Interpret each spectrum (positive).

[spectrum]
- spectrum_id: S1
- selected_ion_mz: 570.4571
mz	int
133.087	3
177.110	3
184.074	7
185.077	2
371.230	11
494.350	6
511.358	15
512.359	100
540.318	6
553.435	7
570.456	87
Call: C29H64NO9+; most likely C29H60O9 as [M+NH4]+. No structure assigned. Some main peaks are unassigned, so the spectrum may be mixed. RT 124 s.

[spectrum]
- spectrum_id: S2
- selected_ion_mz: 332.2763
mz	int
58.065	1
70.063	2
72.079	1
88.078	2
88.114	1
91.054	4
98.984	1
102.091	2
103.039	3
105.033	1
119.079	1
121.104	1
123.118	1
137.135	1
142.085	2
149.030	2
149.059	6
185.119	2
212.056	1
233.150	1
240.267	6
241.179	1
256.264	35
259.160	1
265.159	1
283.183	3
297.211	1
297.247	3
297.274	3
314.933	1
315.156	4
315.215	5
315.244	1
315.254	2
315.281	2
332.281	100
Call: Fragments with one fitting formula: 103.039 C4H7O3+, 91.054 C7H7+. Formula: undetermined. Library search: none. RT 125 s.

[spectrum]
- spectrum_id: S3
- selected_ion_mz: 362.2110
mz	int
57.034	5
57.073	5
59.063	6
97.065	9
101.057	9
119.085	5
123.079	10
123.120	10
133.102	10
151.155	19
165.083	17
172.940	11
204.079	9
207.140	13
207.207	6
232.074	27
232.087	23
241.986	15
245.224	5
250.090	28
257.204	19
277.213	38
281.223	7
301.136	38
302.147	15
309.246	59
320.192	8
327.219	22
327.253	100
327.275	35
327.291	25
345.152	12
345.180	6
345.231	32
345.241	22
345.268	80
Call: Best ion formula, uncertain: C24H28NO2+. Another ion of the same compound would help confirm this. Some main peaks are unassigned, so the spectrum may be mixed. RT 125 s.

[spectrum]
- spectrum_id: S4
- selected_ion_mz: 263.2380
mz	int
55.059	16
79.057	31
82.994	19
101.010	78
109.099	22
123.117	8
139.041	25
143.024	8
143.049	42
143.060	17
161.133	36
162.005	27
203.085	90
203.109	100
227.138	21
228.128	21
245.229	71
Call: Fragments with one fitting formula: 161.133 C12H17+, 123.117 C9H15+. Formula: undetermined. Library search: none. RT 133 s.

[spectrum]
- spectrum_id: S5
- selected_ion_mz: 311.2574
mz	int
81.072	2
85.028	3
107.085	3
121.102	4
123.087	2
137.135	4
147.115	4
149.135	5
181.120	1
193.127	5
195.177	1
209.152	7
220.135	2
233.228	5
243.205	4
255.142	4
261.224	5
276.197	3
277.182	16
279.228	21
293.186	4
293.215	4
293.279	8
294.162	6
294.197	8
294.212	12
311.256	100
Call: Fragments with one fitting formula: 107.085 C8H11+, 85.028 C4H5O2+. Formula: undetermined. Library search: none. RT 138 s.

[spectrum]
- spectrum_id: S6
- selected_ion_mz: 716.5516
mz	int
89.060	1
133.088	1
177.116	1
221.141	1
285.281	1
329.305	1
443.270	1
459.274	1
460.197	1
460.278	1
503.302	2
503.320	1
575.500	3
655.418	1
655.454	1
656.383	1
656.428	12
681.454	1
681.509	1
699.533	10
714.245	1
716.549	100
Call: Best ion formula, uncertain: C36H78NO12+. A better scan would help confirm this. RT 140 s.

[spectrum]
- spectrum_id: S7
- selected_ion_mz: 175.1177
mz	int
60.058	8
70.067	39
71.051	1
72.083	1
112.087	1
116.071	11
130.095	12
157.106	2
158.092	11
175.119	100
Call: Mass differences fit CH3NO to 130.095. Formula: undetermined. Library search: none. RT 141 s.

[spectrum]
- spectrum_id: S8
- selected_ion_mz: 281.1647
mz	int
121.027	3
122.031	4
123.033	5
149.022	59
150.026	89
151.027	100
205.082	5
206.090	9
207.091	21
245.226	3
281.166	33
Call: Best ion formula, uncertain: C16H23O4+. The selected precursor is its M+2 isotope peak. RT 143 s.

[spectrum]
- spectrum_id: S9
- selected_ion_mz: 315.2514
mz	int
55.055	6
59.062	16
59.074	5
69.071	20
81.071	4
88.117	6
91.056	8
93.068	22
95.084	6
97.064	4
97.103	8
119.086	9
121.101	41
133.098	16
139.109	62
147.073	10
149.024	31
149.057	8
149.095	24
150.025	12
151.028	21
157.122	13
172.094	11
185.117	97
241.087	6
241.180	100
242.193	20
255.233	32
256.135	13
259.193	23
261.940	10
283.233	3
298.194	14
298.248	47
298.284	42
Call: Best ion formula, uncertain: C18H35O4+. A better scan would help confirm this. RT 144 s.

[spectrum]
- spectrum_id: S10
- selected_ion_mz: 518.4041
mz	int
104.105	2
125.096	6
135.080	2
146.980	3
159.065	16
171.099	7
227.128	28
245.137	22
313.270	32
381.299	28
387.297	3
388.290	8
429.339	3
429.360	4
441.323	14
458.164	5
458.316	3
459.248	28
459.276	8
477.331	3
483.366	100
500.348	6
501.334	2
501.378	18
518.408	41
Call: Mass differences fit NH3 to 501.378, H2O + NH3 to 483.366. Best ion formula, uncertain: C28H56NO7+. RT 147 s.

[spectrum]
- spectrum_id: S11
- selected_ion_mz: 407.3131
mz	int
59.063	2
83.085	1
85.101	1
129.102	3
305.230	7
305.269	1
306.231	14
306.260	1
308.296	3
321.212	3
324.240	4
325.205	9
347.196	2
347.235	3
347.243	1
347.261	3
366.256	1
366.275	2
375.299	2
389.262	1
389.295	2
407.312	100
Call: Fragments with one fitting formula: 85.101 C6H13+, 83.085 C6H11+. Formula: undetermined. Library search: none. RT 149 s.

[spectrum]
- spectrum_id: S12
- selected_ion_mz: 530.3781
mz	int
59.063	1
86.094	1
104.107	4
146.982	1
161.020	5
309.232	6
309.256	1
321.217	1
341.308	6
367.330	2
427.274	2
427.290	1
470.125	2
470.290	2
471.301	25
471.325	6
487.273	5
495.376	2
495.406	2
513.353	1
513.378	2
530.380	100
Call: Mass differences fit C3H9N to 471.301. Fragments with one fitting formula: 104.107 C5H14NO+. Formula: undetermined. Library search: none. RT 152 s.

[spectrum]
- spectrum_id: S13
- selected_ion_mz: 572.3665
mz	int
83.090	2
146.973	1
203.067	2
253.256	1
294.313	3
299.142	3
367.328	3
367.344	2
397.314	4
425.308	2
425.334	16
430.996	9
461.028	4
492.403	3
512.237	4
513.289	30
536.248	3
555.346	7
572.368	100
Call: Mass differences fit C3H9N to 513.289. Best ion formula, uncertain: C28H56NNaO7P+. A better scan would help confirm this. RT 152 s.

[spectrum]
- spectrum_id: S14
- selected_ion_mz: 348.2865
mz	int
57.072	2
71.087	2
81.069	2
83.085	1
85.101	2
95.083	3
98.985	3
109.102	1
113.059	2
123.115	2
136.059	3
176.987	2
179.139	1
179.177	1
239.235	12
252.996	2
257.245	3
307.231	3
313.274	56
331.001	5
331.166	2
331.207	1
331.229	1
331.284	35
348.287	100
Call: Best ion formula, uncertain: C20H39NNaO2+. Another ion of the same compound would help confirm this. RT 154 s.

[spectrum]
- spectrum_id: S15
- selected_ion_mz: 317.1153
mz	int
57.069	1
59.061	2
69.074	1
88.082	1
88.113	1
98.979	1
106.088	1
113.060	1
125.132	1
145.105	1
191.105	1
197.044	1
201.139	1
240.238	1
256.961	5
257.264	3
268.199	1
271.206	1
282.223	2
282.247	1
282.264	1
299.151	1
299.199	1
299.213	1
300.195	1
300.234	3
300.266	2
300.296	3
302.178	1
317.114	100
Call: Fragments with one fitting formula: 125.132 C9H17+, 113.060 C6H9O2+, 88.113 C5H14N+, 59.061 C2H7N2+, 57.069 C4H9+. Formula: undetermined. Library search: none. RT 156 s.

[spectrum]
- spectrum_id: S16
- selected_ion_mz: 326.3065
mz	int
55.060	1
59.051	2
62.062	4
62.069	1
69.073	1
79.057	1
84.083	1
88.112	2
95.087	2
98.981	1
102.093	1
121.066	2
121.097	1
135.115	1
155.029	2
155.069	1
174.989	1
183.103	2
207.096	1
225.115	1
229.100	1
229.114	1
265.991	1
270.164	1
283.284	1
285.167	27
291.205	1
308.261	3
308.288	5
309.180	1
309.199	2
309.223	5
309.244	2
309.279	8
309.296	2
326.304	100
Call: Mass differences fit NH3 to 309.279. Composition C20H40NO2+; not identified further. RT 156 s.

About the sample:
Species: Aedes albopictus
Time: 11 days post-oviposition
Treatment: long day photoperiod (16h light:8h dark), non-diapause
Material: eggs
Method: QTOF positive mode
Title: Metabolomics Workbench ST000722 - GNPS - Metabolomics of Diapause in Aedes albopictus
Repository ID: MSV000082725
